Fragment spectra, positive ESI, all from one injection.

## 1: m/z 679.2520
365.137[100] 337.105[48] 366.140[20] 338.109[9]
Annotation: Ranked ion formulas (unconfirmed): C40H39O10+, score 0.17. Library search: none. Elutes at 12.1 min.

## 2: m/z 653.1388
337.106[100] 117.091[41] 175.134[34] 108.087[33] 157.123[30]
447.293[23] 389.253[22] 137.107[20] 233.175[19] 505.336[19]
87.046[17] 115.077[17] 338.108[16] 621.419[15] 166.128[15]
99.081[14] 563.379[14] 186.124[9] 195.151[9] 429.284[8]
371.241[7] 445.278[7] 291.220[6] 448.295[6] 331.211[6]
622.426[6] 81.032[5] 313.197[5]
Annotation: By mass alone: 87.046 C4H7O2+. No formula scored well. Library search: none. Elutes at 11.3 min.

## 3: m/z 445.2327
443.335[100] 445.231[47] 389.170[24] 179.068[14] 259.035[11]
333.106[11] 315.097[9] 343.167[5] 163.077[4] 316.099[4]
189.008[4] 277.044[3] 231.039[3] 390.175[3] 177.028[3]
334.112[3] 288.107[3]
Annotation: Tentative composition C20H39NaO7P+. Elutes at 11.2 min.

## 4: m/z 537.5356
282.280[100] [C18H36NO+] 299.307[23] [C18H39N2O+] 283.283[19] 381.799[17] 281.295[14] [C18H37N2+]
336.802[13] 426.797[13] 489.807[7] 318.790[6] 363.788[6]
444.810[5] 354.814[4] 408.786[3] 300.307[3] 415.804[3]
537.535[3] [C34H69N2O2+ precursor] 319.797[3] 282.226[3] 471.798[3] 382.800[2]
291.805[2] 254.248[2] 343.819[2] 399.812[2]
Annotation: [M+H]+ of C34H68N2O2; a weak lead is N-[2-(hexadecanoylamino)ethyl]hexadecanamide, CCCCCCCCCCCCCCCC(=O)NCCNC(=O)CCCCCCCCCCCCCCC or something close to it. Likely class: Fatty Acyls. Elutes at 11.3 min.
Possible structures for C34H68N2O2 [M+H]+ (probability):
- N-[2-(hexadecanoylamino)ethyl]hexadecanamide, CCCCCCCCCCCCCCCC(=O)NCCNC(=O)CCCCCCCCCCCCCCC 66%
- something else 34%

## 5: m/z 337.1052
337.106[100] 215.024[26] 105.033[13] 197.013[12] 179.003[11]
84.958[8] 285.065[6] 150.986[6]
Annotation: Tentative composition C18H18NaO5+. This scan alone may not settle the call. Elutes at 12.3 min.

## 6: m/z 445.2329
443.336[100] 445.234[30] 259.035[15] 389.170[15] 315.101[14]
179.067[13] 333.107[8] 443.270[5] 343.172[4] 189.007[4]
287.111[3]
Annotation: Tentative composition C20H39NaO7P+. Elutes at 11.7 min.

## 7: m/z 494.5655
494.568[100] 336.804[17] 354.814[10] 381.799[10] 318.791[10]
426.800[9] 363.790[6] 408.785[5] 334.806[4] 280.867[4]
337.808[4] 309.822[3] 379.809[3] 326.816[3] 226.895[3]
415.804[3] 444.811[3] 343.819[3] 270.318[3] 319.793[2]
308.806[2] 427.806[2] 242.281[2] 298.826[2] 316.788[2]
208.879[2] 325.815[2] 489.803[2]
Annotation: Likely inorganic or metal-containing ion. Elutes at 11.1 min.

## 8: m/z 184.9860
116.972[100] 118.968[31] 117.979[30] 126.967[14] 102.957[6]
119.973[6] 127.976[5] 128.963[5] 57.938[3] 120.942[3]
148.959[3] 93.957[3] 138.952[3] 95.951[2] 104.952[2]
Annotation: Likely inorganic or metal-containing ion. Elutes at 11.2 min.

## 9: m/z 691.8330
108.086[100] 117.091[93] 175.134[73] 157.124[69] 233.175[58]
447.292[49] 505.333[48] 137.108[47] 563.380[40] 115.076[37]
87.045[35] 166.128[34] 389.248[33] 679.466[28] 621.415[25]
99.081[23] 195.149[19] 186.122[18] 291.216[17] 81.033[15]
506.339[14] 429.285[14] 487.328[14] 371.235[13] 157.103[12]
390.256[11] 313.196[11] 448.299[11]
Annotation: By mass alone: 157.124 C9H17O2+, 87.045 C4H7O2+. No formula scored well. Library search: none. Elutes at 12.1 min.

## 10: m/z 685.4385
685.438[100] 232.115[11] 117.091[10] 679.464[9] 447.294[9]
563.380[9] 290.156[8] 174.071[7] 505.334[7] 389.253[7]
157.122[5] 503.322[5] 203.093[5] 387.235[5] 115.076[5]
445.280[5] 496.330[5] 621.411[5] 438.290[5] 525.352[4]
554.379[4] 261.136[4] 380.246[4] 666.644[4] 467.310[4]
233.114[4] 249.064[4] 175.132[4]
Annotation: Tentative composition C42H63NaO4P+. Another ion of the same compound would help confirm this. Elutes at 11.4 min.

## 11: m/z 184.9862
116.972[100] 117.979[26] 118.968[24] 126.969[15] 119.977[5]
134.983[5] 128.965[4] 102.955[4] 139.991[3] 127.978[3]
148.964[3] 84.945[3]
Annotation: Likely inorganic or metal-containing ion. Elutes at 12.1 min.

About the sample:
Source: Homo sapiens
Instrument: maXis
Preparation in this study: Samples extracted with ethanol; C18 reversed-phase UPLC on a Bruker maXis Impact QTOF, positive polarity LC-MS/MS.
Material: oral cavity swab
Method: C18 RP-UPLC maXis Impact positive mode
Clinical group: healthy late preterm infant
Tags: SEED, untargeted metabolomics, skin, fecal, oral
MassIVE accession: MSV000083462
